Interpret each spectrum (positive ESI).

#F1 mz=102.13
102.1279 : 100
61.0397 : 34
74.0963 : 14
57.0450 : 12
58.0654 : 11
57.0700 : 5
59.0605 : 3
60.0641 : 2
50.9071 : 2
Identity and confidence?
By mass alone: 58.0654 C3H8N+. No formula scored well. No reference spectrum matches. Eluted at 15.8 min.

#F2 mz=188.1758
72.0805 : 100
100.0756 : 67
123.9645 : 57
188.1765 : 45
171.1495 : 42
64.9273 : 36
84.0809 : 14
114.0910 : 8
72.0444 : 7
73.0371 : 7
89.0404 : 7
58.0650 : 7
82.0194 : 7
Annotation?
By mass alone: 171.1495 C9H19N2O+, 114.0910 C6H12NO+, 100.0756 C5H10NO+, 84.0809 C5H10N+, 72.0805 C4H10N+, 72.0444 C3H6NO+, 58.0650 C3H8N+. No formula scored well. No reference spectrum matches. Eluted at 15.8 min.

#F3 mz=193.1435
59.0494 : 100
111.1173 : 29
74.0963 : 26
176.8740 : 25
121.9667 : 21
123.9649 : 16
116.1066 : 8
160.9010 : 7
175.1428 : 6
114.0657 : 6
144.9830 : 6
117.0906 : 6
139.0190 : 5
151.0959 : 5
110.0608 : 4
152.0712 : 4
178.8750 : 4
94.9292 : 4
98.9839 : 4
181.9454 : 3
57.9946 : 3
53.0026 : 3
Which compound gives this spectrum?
By mass alone: 117.0906 C6H13O2+, 116.1066 C6H14NO+, 74.0963 C4H12N+, 59.0494 C3H7O+. No formula scored well. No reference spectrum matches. Eluted at 15.8 min.

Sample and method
Species: Homo sapiens
MS platform: Q Exactive
Preparation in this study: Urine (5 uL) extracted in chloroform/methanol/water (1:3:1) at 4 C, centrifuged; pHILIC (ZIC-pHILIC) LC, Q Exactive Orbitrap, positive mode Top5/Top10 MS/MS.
Material: urine
Clinical group: resistant hypertension patients
Extract: chloroform/methanol/water (1:3:1)
Method: pHILIC, Q Exactive, positive mode MS/MS
Smoking: NonSmoker
Title: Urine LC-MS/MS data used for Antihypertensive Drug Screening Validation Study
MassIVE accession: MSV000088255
